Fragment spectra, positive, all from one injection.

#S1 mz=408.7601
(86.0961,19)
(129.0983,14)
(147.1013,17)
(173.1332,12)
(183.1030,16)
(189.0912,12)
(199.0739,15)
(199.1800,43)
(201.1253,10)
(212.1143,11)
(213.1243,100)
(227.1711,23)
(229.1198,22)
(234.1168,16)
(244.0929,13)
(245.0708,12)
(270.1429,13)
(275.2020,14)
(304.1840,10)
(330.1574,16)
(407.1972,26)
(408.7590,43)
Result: Small ions: 86.0961 C5H12N+. Possible markers: 86.0961 (leucine or isoleucine immonium). Observed at 1.5 min.

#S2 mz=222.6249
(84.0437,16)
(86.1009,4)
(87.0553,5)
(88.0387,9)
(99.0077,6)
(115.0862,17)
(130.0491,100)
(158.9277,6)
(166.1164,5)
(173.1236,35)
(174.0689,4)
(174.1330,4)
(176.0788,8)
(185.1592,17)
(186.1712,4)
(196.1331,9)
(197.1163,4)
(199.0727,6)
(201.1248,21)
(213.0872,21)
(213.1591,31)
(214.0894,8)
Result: Not annotated. Observed at 1.5 min.

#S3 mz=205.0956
(110.0733,2)
(118.0616,1)
(128.1073,2)
(132.0769,3)
(133.1079,3)
(144.0801,6) C10H10N+ (CH3NO2 lost)
(146.0252,2)
(146.0587,10) C9H8NO+ (C2H5NO lost)
(147.0454,3)
(155.0755,2)
(158.0650,2)
(159.0927,4)
(161.0723,2)
(170.0587,3)
(171.0603,3)
(188.0164,2)
(188.0698,100) C11H10NO2+ (NH3 lost)
(189.0551,3)
(189.0777,11)
(205.0953,24) C11H13N2O2+ precursor
Result: [M+H]+ of C11H12N2O2, probably Tryptophan, NC(Cc1c[nH]c2ccccc12)C(=O)O. Likely class: Indoles and derivatives. Confidence 0.81. Observed at 1.5 min.
Possible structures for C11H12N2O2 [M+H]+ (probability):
- Tryptophan, NC(Cc1c[nH]c2ccccc12)C(=O)O: 0.81
- something else: 0.19

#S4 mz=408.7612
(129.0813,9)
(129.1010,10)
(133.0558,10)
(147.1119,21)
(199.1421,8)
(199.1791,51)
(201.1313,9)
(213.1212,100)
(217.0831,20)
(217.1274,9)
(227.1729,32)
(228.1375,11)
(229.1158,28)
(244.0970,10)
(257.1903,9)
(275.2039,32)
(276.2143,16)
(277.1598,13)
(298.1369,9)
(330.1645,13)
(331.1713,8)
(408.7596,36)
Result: No annotation. Observed at 1.5 min.

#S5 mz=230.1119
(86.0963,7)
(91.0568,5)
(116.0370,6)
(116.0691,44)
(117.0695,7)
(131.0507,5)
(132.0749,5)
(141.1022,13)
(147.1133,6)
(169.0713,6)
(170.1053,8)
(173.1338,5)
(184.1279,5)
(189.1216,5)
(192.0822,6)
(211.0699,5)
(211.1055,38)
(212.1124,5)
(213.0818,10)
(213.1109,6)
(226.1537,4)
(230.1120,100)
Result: Small ions: 116.0691 C5H10NO2+, 86.0963 C5H12N+. Possible markers: 86.0963 (leucine or isoleucine immonium). Observed at 1.5 min.

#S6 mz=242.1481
(121.0652,4) C8H9O+
(129.0718,3)
(141.1033,3)
(147.0887,6)
(156.0813,3)
(162.1017,4)
(165.0566,4)
(167.1470,3)
(169.1004,3)
(185.1073,6)
(195.1094,6)
(197.0741,4)
(197.1271,43) C10H17N2O2+ (CH3NO lost)
(198.1276,12)
(215.1456,4)
(225.0696,8)
(225.1211,100) C11H17N2O3+ (NH3 lost)
(225.1620,5)
(226.0927,3)
(226.1250,18)
(228.0943,4)
(236.1381,3)
Result: Best ion formula, uncertain: C11H20N3O3+. A better scan would help confirm this. Confidence 0.84. Observed at 1.5 min.

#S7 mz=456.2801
(147.0751,6) C5H11N2O3+
(185.1636,3)
(187.1001,3)
(212.0936,2)
(215.1391,6) C10H19N2O3+
(227.0983,5) C5H15N4O6+
(229.1140,3)
(229.1501,3)
(230.1105,5)
(244.1272,100)
(245.1333,18)
(246.1389,2)
(266.1208,3)
(288.1106,3)
(302.1010,2)
(323.1386,3)
(333.1497,2)
(436.2345,6)
(437.2212,2)
(439.2223,3)
(454.2374,3)
(456.2777,17) C21H38N5O6+ precursor
Result: Ion C21H38N5O6+, likely [M+H]+ of C21H37N5O6; structure open. Confidence 0.71. Observed at 1.6 min.
Possible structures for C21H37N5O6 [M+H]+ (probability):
- CCC(C)C(N)C(=O)NC(C(=O)N1CCCC1C(=O)NC(CCC(N)=O)C(=O)O)C(C)C (in silico): 0.06
- CC(C)CC(N)C(=O)NC(C(=O)N1CCCC1C(=O)NC(CCC(N)=O)C(=O)O)C(C)C (in silico): 0.04
- something else: 0.90

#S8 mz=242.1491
(86.0959,6) C5H12N+
(110.0588,3)
(112.0862,1)
(121.0537,1)
(129.0636,4)
(131.1149,2)
(141.0571,2)
(147.0727,4)
(157.1083,2)
(175.1234,1)
(178.1095,1)
(197.0864,2)
(197.1257,37)
(198.1244,4)
(199.1526,1)
(201.0048,2)
(201.1244,2)
(209.0319,1)
(215.1382,2)
(225.1212,100) C11H17N2O3+ (NH3 lost)
(226.1268,11)
(242.1491,40) C11H20N3O3+ precursor
Result: Likely CC(C)CC1NC(=O)C(CCC(N)=O)NC1=O or a close isomer (C11H19N3O3, [M+H]+). Likely class: Carboxylic acids and derivatives. Confidence 0.71. Observed at 1.6 min.
Possible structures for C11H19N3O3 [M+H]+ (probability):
- CC(C)CC1NC(=O)C(CCC(N)=O)NC1=O: 0.71
- something else: 0.29

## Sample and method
Sample origin: Staphylococcus haemolyticus
Mass spectrometer: maXis
Study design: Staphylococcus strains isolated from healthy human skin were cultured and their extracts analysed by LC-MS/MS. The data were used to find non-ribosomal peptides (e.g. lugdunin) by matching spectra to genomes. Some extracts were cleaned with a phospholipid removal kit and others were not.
Extract: methanol
Setting: healthy human skin isolate
Material: bacterial culture supernatant extract
Medium: Tryptic Soy Broth
Title: Staphylococcus healthy skin isolates
